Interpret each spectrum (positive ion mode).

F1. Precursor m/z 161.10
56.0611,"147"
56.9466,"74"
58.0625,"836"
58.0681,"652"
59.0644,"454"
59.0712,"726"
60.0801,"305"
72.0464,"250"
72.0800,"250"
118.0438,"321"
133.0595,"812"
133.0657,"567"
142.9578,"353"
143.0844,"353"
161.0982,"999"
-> Reads as inorganic or metal-containing ion. This scan alone may not settle the call. (p = 0.78). Observed at 110 s.

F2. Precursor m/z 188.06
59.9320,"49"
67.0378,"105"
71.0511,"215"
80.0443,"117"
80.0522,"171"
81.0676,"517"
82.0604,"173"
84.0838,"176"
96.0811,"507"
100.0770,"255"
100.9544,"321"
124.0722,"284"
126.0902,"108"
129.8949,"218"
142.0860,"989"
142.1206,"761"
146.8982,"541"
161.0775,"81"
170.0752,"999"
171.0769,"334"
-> Reads as inorganic or metal-containing ion. This scan alone may not settle the call. (p = 0.78). Observed at 112 s.

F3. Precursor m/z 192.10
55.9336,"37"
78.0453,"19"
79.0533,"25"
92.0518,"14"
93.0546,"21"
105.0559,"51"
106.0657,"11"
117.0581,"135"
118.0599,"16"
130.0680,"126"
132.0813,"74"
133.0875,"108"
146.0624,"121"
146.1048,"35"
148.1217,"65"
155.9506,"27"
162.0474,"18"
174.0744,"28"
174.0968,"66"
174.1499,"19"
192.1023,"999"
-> Reads as inorganic or metal-containing ion. This scan alone may not settle the call. (p = 0.78). Observed at 110 s.

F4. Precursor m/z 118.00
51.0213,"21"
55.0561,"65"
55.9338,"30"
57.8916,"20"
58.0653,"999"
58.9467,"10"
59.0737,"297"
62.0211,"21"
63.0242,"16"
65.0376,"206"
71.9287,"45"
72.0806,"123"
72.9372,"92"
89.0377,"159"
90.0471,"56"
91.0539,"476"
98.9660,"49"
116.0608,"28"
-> Reads as inorganic or metal-containing ion. This scan alone may not settle the call. (p = 0.78). Observed at 110 s.

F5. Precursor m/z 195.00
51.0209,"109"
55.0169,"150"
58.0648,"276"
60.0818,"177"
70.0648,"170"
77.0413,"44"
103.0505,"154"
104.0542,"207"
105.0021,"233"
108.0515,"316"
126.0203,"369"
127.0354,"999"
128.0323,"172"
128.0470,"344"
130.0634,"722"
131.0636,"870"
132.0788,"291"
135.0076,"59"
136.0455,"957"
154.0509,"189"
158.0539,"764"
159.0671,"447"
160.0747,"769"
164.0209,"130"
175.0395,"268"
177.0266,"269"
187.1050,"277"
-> Reads as inorganic or metal-containing ion. This scan alone may not settle the call. (p = 0.78). Observed at 111 s.

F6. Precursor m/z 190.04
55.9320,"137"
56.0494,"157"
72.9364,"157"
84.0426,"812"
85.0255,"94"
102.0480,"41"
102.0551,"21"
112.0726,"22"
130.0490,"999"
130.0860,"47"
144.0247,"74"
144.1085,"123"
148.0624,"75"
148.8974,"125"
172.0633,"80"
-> Reads as inorganic or metal-containing ion. This scan alone may not settle the call. (p = 0.78). Observed at 112 s.

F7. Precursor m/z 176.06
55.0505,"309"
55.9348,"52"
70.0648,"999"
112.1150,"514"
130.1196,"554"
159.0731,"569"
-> Reads as inorganic or metal-containing ion. This scan alone may not settle the call. (p = 0.78). Observed at 112 s.

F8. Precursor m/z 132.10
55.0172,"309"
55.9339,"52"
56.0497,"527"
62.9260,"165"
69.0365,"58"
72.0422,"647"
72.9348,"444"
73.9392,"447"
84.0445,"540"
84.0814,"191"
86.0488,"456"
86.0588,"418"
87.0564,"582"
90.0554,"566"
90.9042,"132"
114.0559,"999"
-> By mass alone: 56.0497 C3H6N+. No confident formula. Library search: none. The spectrum may be mixed. Observed at 110 s.

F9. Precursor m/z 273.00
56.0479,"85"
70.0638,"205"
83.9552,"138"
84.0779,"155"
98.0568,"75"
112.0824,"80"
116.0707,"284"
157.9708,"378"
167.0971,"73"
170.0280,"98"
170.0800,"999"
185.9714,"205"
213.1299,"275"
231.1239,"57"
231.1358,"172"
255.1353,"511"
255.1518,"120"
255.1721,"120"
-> Reads as inorganic or metal-containing ion. This scan alone may not settle the call. (p = 0.78). Observed at 111 s.

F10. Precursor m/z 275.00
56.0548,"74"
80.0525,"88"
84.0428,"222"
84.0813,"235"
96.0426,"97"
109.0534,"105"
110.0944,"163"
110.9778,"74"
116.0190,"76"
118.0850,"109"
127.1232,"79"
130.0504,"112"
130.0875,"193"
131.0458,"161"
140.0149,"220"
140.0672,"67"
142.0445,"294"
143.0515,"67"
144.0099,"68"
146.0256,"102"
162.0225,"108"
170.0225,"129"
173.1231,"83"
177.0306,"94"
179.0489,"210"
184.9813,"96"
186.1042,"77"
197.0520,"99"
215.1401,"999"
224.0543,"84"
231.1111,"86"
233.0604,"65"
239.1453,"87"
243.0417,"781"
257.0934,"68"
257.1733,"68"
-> Reads as inorganic or metal-containing ion. This scan alone may not settle the call. (p = 0.78). Observed at 111 s.

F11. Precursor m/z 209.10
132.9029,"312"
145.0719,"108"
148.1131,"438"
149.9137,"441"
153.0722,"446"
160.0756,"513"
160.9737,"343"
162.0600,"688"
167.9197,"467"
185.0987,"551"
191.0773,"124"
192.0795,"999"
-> Reads as inorganic or metal-containing ion. This scan alone may not settle the call. (p = 0.78). Observed at 111 s.

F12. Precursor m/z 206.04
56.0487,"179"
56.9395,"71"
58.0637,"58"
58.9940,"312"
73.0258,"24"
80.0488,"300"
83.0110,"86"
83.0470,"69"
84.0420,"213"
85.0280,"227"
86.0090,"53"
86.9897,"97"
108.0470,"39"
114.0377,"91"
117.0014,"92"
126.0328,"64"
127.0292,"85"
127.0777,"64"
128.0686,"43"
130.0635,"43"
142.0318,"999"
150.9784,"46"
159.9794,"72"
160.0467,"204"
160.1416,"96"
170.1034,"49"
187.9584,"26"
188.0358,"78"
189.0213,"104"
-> Reads as inorganic or metal-containing ion. This scan alone may not settle the call. (p = 0.78). Observed at 112 s.

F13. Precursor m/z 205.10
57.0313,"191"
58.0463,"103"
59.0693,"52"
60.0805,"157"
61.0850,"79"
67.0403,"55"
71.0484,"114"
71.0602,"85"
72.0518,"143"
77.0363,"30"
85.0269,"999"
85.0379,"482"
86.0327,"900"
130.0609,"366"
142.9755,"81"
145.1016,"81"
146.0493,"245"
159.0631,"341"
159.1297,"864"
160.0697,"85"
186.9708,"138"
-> Reads as inorganic or metal-containing ion. This scan alone may not settle the call. (p = 0.78) The spectrum may be mixed. Observed at 110 s.

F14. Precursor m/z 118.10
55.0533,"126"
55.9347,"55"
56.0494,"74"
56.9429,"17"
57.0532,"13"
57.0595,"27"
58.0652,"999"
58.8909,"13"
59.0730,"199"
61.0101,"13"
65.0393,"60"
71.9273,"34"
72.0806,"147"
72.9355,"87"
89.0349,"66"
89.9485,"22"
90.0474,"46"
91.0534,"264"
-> No confident formula. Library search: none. Observed at 110 s.

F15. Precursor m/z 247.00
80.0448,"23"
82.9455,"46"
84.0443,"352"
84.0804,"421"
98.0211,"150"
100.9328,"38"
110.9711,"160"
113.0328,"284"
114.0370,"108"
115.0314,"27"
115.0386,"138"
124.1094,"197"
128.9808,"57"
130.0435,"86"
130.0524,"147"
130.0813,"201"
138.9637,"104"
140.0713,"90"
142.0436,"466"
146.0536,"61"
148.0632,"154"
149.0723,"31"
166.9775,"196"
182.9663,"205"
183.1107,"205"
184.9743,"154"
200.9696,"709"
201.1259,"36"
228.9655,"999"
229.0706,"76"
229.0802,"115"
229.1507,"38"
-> Reads as inorganic or metal-containing ion. This scan alone may not settle the call. (p = 0.78). Observed at 111 s.

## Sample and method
Organism or sample type: Mus musculus
Mass spectrometer: ABI Sciex 5600 TripleTOF
Preparation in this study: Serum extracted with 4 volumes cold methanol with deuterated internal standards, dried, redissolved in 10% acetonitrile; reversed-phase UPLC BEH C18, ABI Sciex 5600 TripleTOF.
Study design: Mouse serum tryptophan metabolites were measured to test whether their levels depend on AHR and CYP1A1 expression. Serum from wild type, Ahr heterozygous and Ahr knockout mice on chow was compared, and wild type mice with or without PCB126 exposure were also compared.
Material: serum
Treatment: none (chow diet)
Genotype: Ahr knockout (Ahr-/-)
This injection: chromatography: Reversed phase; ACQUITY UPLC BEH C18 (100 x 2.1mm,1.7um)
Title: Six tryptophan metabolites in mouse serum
